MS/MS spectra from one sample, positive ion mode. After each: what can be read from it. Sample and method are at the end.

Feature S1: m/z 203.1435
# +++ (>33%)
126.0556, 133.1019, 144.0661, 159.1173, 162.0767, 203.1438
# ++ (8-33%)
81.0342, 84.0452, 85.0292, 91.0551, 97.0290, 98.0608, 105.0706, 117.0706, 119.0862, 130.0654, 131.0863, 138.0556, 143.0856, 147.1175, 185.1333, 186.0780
Ion formula C14H19O+; adduct and structure open. Retention time: 1075 s.

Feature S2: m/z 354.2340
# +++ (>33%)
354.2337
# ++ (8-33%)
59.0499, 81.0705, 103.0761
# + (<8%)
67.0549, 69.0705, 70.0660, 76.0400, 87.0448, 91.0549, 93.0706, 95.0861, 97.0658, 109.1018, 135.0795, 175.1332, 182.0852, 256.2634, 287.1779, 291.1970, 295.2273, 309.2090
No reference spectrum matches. Formula: undetermined. Low-mass fragments fit 109.1018 C8H13+, 103.0761 C5H11O2+, 95.0861 C7H11+, 93.0706 C7H9+, 91.0549 C7H7+, 87.0448 C4H7O2+, 81.0705 C6H9+, 76.0400 C2H6NO2+, 70.0660 C4H8N+, 69.0705 C5H9+, 67.0549 C5H7+, 59.0499 C3H7O+. Retention time: 1077 s.

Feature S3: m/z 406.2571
# +++ (>33%)
406.2580 [C21H37NNaO5+ (precursor)]
# ++ (8-33%)
335.2204 [C18H32NaO4+]
# + (<8%)
254.0016, 316.2268 [C18H31NNaO2+], 317.2093
Tentative composition C21H37NNaO5+. This ion alone may not settle the call. Retention time: 1078 s.

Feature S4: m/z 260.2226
# +++ (>33%)
88.0764 [C4H10NO+], 106.0869 [C4H12NO2+]
# ++ (8-33%)
70.0660 [C4H8N+], 95.0863 [C7H11+], 121.0653 [C8H9O+], 123.0810 [C8H11O+], 199.1699 [C12H23O2+], 260.2227 [C14H30NO3+ (precursor)]
# + (<8%)
67.0551 [C5H7+], 71.0863 [C5H11+], 81.0708 [C6H9+], 107.0906
[M+H]+ of C14H29NO3, probably N,N-bis(2-hydroxyethyl)decanamide, CCCCCCCCCC(=O)N(CCO)CCO. Likely class: Fatty Acyls. Retention time: 1074 s.
Structure candidates for C14H29NO3 [M+H]+, most likely first: N,N-bis(2-hydroxyethyl)decanamide, CCCCCCCCCC(=O)N(CCO)CCO (0.75); other (0.25)

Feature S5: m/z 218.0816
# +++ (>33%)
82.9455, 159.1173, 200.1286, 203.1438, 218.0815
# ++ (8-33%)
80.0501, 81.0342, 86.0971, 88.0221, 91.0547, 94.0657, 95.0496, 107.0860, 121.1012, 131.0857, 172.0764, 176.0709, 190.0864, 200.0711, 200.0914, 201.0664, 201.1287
Tentative composition C12H12NO3+. This spectrum alone may not be enough to confirm it. Retention time: 1076 s.

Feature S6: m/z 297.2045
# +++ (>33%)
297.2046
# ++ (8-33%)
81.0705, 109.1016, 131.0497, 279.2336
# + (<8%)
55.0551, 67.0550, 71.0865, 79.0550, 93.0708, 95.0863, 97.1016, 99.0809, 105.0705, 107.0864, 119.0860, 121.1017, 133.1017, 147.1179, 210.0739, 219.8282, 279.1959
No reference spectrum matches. Formula: undetermined. Losses from the precursor: H2O to 279.1959. Low-mass fragments fit 109.1016 C8H13+, 99.0809 C6H11O+, 97.1016 C7H13+, 95.0863 C7H11+, 93.0708 C7H9+, 81.0705 C6H9+, 79.0550 C6H7+, 67.0550 C5H7+. Retention time: 1075 s.

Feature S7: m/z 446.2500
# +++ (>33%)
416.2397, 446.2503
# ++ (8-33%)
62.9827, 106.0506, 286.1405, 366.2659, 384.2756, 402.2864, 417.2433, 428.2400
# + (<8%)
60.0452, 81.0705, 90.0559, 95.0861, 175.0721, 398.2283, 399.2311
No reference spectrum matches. Formula: undetermined. Losses from the precursor: H2O to 428.2400, CH2O to 416.2397. Low-mass fragments fit 106.0506 C3H8NO3+, 95.0861 C7H11+, 90.0559 C3H8NO2+, 81.0705 C6H9+, 60.0452 C2H6NO+. Retention time: 1074 s.

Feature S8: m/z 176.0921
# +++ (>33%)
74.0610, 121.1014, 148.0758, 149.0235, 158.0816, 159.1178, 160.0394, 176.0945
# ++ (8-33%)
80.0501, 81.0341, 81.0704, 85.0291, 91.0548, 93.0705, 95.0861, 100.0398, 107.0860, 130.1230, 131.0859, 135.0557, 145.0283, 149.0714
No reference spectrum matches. Formula: undetermined. Losses from the precursor: H2O to 158.0816, C3H9NO2 to 85.0291. Low-mass fragments fit 158.0816 C7H12NO3+, 107.0860 C8H11+, 100.0398 C4H6NO2+, 85.0291 C4H5O2+. Retention time: 1079 s.

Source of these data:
Sample origin: Cyrtopodium glutiniferum
Instrument: Q Exactive Plus
Preparation in this study: Orchid extracts analysed on a Q Exactive Plus mass spectrometer.
Dataset: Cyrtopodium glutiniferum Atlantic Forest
